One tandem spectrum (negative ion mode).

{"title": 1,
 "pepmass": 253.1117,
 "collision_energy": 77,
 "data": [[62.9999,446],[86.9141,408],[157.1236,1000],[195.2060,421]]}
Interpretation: Best ion formula, uncertain: C10H21O5S-. The spectrum may be mixed. RT = 77 s

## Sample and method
Instrument: Thermo Orbitrap Exploris 240
Sample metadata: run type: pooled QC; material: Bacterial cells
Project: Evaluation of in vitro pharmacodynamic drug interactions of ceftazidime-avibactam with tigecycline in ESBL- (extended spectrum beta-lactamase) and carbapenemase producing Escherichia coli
